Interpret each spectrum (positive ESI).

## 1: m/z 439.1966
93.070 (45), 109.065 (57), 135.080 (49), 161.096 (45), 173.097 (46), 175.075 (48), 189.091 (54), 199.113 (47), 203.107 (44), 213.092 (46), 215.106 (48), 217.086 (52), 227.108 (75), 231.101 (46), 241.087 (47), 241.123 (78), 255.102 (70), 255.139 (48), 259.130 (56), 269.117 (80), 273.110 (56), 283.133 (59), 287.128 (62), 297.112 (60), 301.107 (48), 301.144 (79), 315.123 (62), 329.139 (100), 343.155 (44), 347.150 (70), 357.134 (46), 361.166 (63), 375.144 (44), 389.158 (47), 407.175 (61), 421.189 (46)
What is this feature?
Main product ions: 329.139 C19H21O5+, 301.144 C18H21O4+. Ion formula probably C22H31O9+. Elutes at 8.0 min.

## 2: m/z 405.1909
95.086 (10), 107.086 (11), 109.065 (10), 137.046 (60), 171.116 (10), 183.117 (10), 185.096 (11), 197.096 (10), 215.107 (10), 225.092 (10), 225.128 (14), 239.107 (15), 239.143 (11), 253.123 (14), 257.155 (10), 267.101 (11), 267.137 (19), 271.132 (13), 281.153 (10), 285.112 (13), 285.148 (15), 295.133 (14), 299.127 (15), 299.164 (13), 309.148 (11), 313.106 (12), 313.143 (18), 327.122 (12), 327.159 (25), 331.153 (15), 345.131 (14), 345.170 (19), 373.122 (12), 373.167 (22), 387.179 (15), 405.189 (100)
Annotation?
Neutral losses: C2H4O2 to 345.170, C6H12O6 to 225.128. By mass alone: 137.046 C5H5N4O+, 109.065 C7H9O+, 107.086 C8H11+, 95.086 C7H11+. No formula scored well. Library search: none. Elutes at 8.1 min.

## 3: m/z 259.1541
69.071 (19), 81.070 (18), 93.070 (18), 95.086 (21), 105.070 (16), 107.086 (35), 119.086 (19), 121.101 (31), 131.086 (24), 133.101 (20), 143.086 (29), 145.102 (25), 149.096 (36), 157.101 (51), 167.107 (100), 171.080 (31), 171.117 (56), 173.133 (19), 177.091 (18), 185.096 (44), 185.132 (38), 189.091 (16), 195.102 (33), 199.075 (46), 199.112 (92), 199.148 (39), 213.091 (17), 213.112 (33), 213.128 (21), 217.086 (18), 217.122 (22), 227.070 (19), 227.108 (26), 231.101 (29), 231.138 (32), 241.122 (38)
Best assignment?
Neutral losses: C2H6O to 213.112. Ion C13H23O5+, likely [M+H]+ of C13H22O5; structure open. A better scan would help confirm this. Elutes at 8.1 min.
Ranked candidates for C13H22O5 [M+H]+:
- 13% dimethyl 4-oxoundecanedioate, COC(=O)CCCCCCC(=O)CCC(=O)OC
- 87% something else

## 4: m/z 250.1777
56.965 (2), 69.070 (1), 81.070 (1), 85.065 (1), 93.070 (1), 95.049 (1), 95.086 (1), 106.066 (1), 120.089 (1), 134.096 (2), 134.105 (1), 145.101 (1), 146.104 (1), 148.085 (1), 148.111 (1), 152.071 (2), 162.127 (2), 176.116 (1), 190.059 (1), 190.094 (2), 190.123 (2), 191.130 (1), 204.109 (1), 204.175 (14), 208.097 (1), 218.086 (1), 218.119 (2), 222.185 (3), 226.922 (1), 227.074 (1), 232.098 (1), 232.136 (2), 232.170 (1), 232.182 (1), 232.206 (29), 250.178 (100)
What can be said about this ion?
The ion is C13H25NNaO2+. Another ion of the same compound would help confirm this. Elutes at 8.1 min.

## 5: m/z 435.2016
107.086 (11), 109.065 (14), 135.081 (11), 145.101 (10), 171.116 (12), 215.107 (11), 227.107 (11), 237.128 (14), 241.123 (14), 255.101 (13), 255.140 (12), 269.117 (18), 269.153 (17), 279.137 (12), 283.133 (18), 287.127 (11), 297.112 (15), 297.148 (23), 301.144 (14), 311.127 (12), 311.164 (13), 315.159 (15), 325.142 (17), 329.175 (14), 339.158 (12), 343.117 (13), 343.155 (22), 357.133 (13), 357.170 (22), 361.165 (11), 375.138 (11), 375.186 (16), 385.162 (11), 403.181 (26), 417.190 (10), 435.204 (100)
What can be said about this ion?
Neutral losses: C6H12O6 to 255.140. Fragments: 357.170 C21H25O5+, 343.155 C20H23O5+, 301.144 C18H21O4+, 283.133 C18H19O3+, 241.123 C16H17O2+, 237.128 C17H17O+. Ion C23H31O8+, likely [M+H]+ of C23H30O8; structure open. Elutes at 8.1 min.

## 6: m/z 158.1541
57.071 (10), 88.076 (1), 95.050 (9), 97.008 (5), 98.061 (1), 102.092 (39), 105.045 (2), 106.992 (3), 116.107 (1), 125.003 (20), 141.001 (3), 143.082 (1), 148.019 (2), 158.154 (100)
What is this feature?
Neutral losses: C4H8 to 102.092. Ion C9H20NO+, likely [M+H]+ of C9H19NO; structure open. Elutes at 8.2 min.

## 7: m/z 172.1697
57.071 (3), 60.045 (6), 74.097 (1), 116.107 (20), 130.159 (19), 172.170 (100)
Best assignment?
Neutral losses: C2H2O to 130.159, C4H8 to 116.107. Fragment formulas: 130.159 C8H20N+, 116.107 C6H14NO+, 74.097 C4H12N+, 60.045 C2H6NO+, 57.071 C4H9+. [M+H]+ of C10H21NO, probably N,N-Dibutylacetamide, CCCCN(CCCC)C(C)=O. Elutes at 8.2 min.
Ranked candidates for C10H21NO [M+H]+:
- 71% N,N-Dibutylacetamide, CCCCN(CCCC)C(C)=O
- 29% something else

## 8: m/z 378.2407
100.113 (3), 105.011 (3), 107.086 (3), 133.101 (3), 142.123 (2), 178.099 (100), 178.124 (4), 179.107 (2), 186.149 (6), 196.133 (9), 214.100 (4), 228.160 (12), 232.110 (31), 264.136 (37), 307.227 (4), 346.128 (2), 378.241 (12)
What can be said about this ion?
Tentative formulas, best first: C18H37NO5P+, score 0.86. The first would be C18H36NO5P as [M+H]+. If C18H37NO5P+: fragments: 264.136 C11H23NO4P+, 232.110 C10H19NO3P+, 196.133 C11H18NO2+, 186.149 C10H20NO2+, 178.124 C11H16NO+. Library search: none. Elutes at 8.2 min.

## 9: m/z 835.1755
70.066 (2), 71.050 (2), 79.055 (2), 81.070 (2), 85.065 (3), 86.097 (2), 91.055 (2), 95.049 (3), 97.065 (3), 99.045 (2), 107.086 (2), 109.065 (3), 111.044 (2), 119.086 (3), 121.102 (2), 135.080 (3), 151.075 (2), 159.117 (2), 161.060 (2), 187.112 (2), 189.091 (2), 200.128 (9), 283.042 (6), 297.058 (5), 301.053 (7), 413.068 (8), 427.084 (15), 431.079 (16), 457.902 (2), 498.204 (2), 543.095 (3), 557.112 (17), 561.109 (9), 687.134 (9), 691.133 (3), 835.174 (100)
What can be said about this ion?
By mass alone: 135.080 C9H11O+, 119.086 C9H11+, 97.065 C6H9O+, 95.049 C6H7O+, 85.065 C5H9O+. No formula scored well. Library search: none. Elutes at 8.3 min.

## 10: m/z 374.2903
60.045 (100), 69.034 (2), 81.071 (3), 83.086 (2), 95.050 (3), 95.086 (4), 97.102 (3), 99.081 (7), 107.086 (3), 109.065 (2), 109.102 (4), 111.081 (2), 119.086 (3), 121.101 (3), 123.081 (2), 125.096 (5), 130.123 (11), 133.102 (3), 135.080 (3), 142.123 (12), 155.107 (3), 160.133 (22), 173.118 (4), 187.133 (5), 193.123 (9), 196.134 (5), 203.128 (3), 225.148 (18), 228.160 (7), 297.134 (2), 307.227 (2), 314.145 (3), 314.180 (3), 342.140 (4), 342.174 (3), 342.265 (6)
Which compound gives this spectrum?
Peaks explained: 160.133 C8H18NO2+, 142.123 C8H16NO+, 130.123 C7H16NO+, 60.045 C2H6NO+. Ion C20H40NO5+, likely [M+H]+ of C20H39NO5; structure open. Elutes at 8.3 min.

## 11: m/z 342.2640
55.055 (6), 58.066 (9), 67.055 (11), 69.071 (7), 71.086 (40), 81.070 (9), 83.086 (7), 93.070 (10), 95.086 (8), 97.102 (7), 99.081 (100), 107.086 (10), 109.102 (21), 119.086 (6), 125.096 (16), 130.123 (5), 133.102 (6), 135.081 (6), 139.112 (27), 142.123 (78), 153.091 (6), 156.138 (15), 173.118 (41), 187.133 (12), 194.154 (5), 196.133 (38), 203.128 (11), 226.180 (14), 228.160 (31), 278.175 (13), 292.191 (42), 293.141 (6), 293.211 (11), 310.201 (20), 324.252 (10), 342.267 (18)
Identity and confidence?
Main product ions: 142.123 C8H16NO+, 99.081 C6H11O+. Ion formula probably C19H36NO4+. Elutes at 8.3 min.

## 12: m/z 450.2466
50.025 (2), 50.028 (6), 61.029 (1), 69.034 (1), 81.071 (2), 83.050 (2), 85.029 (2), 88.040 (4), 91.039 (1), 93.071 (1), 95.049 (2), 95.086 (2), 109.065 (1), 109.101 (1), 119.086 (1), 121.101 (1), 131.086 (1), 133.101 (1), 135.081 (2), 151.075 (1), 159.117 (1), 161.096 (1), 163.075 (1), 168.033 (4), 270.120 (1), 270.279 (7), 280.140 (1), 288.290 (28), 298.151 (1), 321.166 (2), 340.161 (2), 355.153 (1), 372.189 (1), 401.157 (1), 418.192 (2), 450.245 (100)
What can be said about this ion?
The ion is C22H37NNaO7+. Another ion of the same compound would help confirm this. Elutes at 8.4 min.

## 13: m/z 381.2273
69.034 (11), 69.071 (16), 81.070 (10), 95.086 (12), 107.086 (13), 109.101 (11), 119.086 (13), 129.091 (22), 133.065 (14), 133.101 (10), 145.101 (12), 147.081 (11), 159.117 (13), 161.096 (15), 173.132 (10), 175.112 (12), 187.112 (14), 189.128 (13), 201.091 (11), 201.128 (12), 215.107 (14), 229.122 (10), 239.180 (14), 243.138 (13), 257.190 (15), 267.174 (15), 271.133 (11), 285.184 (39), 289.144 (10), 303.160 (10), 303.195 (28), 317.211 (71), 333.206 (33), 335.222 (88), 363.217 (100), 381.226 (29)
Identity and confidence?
Neutral losses: H2O to 363.217, CH2O2 to 335.222, CH2O2 + H2O to 317.211. Fragment formulas: 363.217 C21H31O5+, 335.222 C20H31O4+. Ion C21H33O6+, likely [M+H]+ of C21H32O6; structure open. Elutes at 8.4 min.

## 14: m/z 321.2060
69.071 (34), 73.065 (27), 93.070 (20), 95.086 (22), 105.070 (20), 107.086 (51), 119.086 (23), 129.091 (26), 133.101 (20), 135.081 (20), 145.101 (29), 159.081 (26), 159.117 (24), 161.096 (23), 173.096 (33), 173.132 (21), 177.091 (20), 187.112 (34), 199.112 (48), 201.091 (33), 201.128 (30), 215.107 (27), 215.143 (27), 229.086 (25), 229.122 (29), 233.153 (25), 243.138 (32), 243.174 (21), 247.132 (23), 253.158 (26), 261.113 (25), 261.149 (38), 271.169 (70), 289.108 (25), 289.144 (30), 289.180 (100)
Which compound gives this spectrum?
Neutral losses: CH4O to 289.180. Ion C19H29O4+, likely [M+H]+ of C19H28O4; structure open. Elutes at 8.4 min.

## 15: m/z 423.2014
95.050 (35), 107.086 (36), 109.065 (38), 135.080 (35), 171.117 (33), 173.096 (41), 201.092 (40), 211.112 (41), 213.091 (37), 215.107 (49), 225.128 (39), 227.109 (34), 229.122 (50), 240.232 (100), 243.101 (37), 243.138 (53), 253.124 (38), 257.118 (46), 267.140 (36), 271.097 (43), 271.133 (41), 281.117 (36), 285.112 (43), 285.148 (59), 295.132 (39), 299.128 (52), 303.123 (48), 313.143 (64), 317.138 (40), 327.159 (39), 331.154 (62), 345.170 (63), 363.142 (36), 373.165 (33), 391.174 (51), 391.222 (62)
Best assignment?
Neutral losses: C6H12O6 to 243.138. Main product ions: 345.170 C20H25O5+, 331.154 C19H23O5+. Ion C22H31O8+, likely [M+H]+ of C22H30O8; structure open. Elutes at 8.4 min.

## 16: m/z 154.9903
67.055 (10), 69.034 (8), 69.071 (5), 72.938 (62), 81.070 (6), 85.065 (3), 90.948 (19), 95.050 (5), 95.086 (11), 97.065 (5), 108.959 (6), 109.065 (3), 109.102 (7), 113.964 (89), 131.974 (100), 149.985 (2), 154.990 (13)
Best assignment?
Likely inorganic or metal-containing ion. Elutes at 8.4 min.

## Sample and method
Source given for the study: dissolved organic matter
Mass spectrometer: Q Exactive Plus
Preparation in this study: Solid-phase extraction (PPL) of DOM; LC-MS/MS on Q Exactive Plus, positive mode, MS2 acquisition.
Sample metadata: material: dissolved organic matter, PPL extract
Project: NIOZ data for DOM interlaboratory study
Repository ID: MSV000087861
